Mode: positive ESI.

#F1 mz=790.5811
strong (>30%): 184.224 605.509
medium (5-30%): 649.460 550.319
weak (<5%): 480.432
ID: Tentative composition C46H81NO7P+. This scan alone may not settle the call. Some main peaks are unassigned, so the spectrum may be mixed. tR 19.3 min.

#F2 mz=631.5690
strong (>30%): 631.569 [C41H75O4+ (precursor)] 95.086 [C7H11+] 109.102 [C8H13+] 97.102 [C7H13+]
medium (5-30%): 123.117 [C9H15+] 121.102 [C9H13+] 111.117 [C8H15+] 135.118 [C10H15+] 267.270 [C18H35O+] 291.270 [C20H35O+] 137.133 [C10H17+] 93.070 [C7H9+] 107.086 [C8H11+] 147.118 [C11H15+]
ID: Ion C41H75O4+, likely [M+H-H2O]+ of C41H76O5; structure open. Likely class: Glycerolipids. tR 19.4 min.

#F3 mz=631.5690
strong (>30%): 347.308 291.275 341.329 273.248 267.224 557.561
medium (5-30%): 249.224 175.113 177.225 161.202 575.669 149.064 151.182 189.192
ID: Tentative composition C41H75O4+. Some main peaks are unassigned, so the spectrum may be mixed. tR 19.4 min.

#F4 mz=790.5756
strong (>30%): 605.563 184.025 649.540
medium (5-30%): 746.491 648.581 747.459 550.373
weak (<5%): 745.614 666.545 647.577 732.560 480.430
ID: Tentative composition C46H81NO7P+. This scan alone may not settle the call. tR 19.5 min.

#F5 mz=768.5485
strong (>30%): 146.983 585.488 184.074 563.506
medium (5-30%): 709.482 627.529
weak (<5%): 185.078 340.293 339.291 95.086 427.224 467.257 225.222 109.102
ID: Tentative composition C43H77NO8P+. The selected precursor is its M+2 isotope peak. tR 19.5 min.

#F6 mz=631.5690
strong (>30%): 341.307 [C21H41O3+] 631.570 [C41H75O4+ (precursor)] 95.086 [C7H11+] 109.102 [C8H13+]
medium (5-30%): 97.102 [C7H13+] 123.118 [C9H15+] 121.102 [C9H13+] 273.260 [C20H33+] 97.065 [C6H9O+] 395.318 [C24H43O4+] 161.134 [C12H17+] 111.118 [C8H15+] 267.270 [C18H35O+] 137.133 [C10H17+]
ID: Ion C41H75O4+, likely [M+H-H2O]+ of C41H76O5; structure open. tR 19.5 min.

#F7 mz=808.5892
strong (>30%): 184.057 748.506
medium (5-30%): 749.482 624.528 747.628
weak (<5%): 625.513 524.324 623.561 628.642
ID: Tentative composition C46H83NO8P+. This scan alone may not settle the call. tR 19.6 min.

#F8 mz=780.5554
strong (>30%): 146.983 [C2H5NaO4P+] 597.489 575.507 [C37H67O4+]
medium (5-30%): 184.074 721.482 [C39H71NaO8P+ (C3H9N lost)] 780.561 [C42H80NNaO8P+ (precursor)]
weak (<5%): 465.240 313.276 185.078 95.086 467.255 441.240 109.102 265.254
ID: Ion C42H80NNaO8P+, likely [M+Na]+ of C42H80NO8P; structure open. Likely class: Glycerophospholipids. tR 19.6 min.

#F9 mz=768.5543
strong (>30%): 146.983 [C2H5NaO4P+] 585.489 [C36H66NaO4+ (C5H14NO4P lost)] 563.507 [C36H67O4+]
medium (5-30%): 709.482 [C38H71NaO8P+ (C3H9N lost)] 184.074 768.555 [C41H80NNaO8P+ (precursor)]
weak (<5%): 453.240 95.086 467.257 251.238 441.239 239.238 109.102
ID: Ion C41H80NNaO8P+, likely [M+Na]+ of C41H80NO8P; structure open. Likely class: Glycerophospholipids. tR 19.7 min.

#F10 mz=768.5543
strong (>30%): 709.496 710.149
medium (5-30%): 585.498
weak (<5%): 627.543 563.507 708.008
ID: Tentative composition C41H80NNaO8P+. This scan alone may not settle the call. tR 19.7 min.

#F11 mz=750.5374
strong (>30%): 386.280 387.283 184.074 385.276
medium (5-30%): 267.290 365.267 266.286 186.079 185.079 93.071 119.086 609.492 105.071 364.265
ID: Fragments with one fitting formula: 119.086 C9H11+, 105.071 C8H9+, 93.071 C7H9+. tR 19.9 min.

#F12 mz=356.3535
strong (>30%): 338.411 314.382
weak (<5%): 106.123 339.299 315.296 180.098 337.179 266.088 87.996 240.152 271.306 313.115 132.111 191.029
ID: Tentative composition C22H46NO2+. Some main peaks are unassigned, so the spectrum may be mixed. tR 19.9 min.

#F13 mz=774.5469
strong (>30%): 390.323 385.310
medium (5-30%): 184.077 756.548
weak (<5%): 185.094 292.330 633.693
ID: Tentative composition C45H77NO7P+. tR 20.0 min.

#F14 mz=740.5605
strong (>30%): 681.487 [C37H71NaO7P+ (C3H9N lost)] 535.512 [C35H67O3+]
medium (5-30%): 146.983 [C2H5NaO4P+] 740.561 [C40H80NNaO7P+ (precursor)] 557.494 [C35H66NaO3+ (C5H14NO4P lost)]
weak (<5%): 682.491
ID: A weak lead: PC O-32:1, C40H80NO7P, [M+Na]+. tR 20.0 min.

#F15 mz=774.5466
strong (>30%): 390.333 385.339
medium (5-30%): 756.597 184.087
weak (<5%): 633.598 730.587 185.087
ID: Ion formula C45H77NO7P+; adduct and structure open. This scan alone may not settle the call. tR 20.1 min.

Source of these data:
Species: Homo sapiens
MS platform: LTQ Orbitrap Velos
Time: 48 h
Treatment: viral protein NSP11 plasmid
Strain: HEK293T
Material: cells
Title: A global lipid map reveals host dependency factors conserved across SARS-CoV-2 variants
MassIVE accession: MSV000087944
